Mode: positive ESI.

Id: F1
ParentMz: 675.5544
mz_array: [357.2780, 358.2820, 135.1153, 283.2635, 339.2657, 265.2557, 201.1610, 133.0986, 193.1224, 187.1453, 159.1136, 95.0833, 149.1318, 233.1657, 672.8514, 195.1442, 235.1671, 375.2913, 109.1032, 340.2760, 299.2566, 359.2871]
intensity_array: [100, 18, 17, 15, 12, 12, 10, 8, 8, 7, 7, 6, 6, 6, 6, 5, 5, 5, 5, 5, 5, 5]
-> Ion formula probably C42H75O6+. A better scan would help confirm this. (p = 0.83). RT = 8.5 min.
Assigned peaks: 135.1153 = C10H15+; 149.1318 = C11H17+; 235.1671 = C15H23O2+; 299.2566 = C18H35O3+; 339.2657 = C24H35O+; 357.2780 = C24H37O2+

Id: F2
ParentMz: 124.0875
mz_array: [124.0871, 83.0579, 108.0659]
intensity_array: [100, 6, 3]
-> Ion formula probably C6H10N3+. A better scan would help confirm this. RT = 9.1 min

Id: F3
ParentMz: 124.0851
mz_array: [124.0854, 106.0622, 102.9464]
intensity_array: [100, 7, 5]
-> Ion formula probably C6H10N3+. RT = 8.1 min

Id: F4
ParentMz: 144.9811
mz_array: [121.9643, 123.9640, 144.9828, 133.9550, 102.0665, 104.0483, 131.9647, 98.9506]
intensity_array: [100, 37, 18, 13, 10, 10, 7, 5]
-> Likely inorganic or metal-containing ion. (p = 0.80). RT = 8.8 min

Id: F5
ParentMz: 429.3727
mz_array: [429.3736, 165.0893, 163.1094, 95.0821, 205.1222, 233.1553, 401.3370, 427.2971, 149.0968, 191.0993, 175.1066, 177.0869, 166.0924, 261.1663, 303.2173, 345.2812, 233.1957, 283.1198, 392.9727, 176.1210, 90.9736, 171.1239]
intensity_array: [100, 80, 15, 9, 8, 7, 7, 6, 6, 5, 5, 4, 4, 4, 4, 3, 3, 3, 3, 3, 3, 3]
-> Formula candidates: C29H49O2+ (score 0.22, explains 28%). RT = 8.7 min

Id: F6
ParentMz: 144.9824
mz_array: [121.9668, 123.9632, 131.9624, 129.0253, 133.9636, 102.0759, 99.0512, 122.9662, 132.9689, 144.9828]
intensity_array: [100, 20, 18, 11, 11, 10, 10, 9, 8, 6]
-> Likely inorganic or metal-containing ion. (p = 0.80). RT = 8.9 min

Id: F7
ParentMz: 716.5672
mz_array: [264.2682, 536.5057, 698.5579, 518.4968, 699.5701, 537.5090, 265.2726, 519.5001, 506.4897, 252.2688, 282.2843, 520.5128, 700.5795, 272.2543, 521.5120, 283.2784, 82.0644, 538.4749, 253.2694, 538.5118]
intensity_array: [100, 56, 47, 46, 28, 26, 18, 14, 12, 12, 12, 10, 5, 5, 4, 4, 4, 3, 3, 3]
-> The ion is C40H78NO9+. A better scan would help confirm this. RT = 8.4 min

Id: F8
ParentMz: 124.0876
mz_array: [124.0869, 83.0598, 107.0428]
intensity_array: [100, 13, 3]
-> Ion formula probably C6H10N3+. A better scan would help confirm this. (p = 0.58). RT = 9.0 min.
Assigned peaks: 83.0598 = C4H7N2+ loss of C2H3N; 124.0869 = C6H10N3+ (precursor)

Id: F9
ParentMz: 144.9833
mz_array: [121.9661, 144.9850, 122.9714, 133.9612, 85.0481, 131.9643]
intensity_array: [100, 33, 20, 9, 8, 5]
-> Ion formula probably C5H2N2NaS+. Much of the strong signal is not assigned to this ion. RT = 9.1 min

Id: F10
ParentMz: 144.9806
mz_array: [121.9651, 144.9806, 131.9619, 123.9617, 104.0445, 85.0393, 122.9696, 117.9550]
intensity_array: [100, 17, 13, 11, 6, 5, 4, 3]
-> Likely inorganic or metal-containing ion. (p = 0.80). RT = 8.8 min

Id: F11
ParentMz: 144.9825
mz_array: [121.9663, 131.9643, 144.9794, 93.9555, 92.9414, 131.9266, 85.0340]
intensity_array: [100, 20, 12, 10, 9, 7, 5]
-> Ion formula probably C5H2N2NaS+. Much of the strong signal is not assigned to this ion. RT = 9.0 min

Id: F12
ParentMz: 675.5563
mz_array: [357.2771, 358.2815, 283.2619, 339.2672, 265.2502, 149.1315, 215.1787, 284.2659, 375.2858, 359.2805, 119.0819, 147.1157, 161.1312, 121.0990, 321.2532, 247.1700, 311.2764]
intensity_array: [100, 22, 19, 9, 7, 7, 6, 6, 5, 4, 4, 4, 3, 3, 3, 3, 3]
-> Likely formula C42H74O6 ([M+H]+, ion C42H75O6+). Class: Steroids and steroid derivatives. (p = 0.89). RT = 8.5 min.
Assigned peaks: 147.1157 = C11H15+; 149.1315 = C11H17+; 215.1787 = C16H23+; 265.2502 = C18H33O+; 283.2619 = C18H35O2+; 339.2672 = C24H35O+; 357.2771 = C24H37O2+; 375.2858 = C24H39O3+
Chance of each structure for C42H74O6 [M+H]+: 8% CCCCCCC(O)CCCCCCCCCCC(=O)OC1CCC2(C)C(CCC3C2CC(O)C2(C)C(C(C)CCC(=O)O)CCC32)C1 (in silico); 6% CCCCCCC(O)CCCCCCCCCCC(=O)OC1CCC2(C)C(C1)CC(O)C1C2CCC2(C)C(C(C)CCC(=O)O)CCC12 (in silico); 86% not listed

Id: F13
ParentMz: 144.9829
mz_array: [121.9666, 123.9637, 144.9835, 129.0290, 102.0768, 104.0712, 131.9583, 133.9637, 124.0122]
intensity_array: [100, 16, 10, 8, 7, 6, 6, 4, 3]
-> Likely inorganic or metal-containing ion. (p = 0.80). RT = 9.0 min

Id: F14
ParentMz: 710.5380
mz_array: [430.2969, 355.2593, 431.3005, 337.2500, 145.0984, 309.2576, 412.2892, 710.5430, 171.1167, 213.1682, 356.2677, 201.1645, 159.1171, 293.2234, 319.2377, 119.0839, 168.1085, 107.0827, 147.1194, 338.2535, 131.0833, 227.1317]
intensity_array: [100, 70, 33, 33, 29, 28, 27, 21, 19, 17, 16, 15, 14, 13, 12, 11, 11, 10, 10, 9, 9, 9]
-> Ion formula probably C44H72NO6+. A better scan would help confirm this. RT = 8.5 min

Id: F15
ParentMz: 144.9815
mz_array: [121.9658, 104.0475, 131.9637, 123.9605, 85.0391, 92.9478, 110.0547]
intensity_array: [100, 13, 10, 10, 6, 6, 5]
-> Ion formula probably C2H7ClO3P+. A better scan would help confirm this. Much of the strong signal is not assigned to this ion. RT = 8.6 min

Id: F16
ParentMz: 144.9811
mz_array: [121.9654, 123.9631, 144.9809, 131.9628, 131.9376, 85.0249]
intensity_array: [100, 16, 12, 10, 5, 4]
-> Likely inorganic or metal-containing ion. (p = 0.80). RT = 8.8 min

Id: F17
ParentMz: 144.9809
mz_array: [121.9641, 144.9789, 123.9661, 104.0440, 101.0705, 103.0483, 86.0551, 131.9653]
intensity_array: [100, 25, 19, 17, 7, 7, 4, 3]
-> Ion formula probably C2H7ClO3P+. A better scan would help confirm this. Much of the strong signal is not assigned to this ion. RT = 8.7 min

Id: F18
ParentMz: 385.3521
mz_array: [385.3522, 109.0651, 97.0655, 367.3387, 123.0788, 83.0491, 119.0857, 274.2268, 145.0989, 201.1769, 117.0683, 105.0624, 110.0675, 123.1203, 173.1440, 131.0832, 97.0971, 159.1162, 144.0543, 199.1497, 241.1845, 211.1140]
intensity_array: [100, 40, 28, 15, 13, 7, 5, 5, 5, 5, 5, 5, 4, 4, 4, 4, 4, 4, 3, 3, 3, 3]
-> Mass differences fit H2O to 367.3387. Low-mass fragments fit 159.1162 C12H15+, 144.0543 C8H6N3+, 119.0857 C9H11+, 109.0651 C7H9O+, 83.0491 C5H7O+. RT = 9.0 min

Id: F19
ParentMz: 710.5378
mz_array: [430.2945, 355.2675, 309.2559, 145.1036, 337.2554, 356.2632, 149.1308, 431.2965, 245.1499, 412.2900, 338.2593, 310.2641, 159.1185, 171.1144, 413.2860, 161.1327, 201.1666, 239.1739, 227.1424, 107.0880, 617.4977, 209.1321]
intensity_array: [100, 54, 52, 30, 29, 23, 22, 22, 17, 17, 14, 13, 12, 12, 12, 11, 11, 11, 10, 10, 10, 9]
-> Likely formula C44H71NO6 ([M+H]+, ion C44H72NO6+). Class: Steroids and steroid derivatives. A better scan would help confirm this. (p = 0.80). RT = 8.5 min.
Assigned peaks: 149.1308 = C11H17+; 209.1321 = C16H17+; 227.1424 = C16H19O+; 309.2559 = C23H33+; 310.2641 = C23H34+•; 337.2554 = C17H37O6+; 413.2860 = C23H41O6+; 430.2945 = C26H40NO4+
Chance of each structure for C44H71NO6 [M+H]+: 15% CCCCCC=CCC=CCCCCCCCC(=O)OC1CCC2(C)C(CCC3C2CC(=O)C2(C)C(C(C)CCC(=O)NCC(=O)O)CCC32)C1 (in silico); 85% not listed

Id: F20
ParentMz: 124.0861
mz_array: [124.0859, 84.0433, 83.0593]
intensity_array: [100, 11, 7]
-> Ion formula probably C6H10N3+. A better scan would help confirm this. RT = 8.0 min

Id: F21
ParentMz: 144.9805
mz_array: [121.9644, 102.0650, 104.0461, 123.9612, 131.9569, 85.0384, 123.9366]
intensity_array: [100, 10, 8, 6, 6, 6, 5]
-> Ion formula probably C2H7ClO3P+. A better scan would help confirm this. Much of the strong signal is not assigned to this ion. RT = 8.7 min

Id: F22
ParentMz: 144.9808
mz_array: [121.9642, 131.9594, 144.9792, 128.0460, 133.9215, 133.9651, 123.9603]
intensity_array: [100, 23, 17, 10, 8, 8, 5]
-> Likely inorganic or metal-containing ion. (p = 0.80). RT = 8.6 min

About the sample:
Sample origin: Homo sapiens
Acquired on: maXis
Sample metadata: method: reverse phase C18, ESI positive, maXis II; material: feces; clinical group: healthy; extract: methanol-water (1:1)
Title: twin study
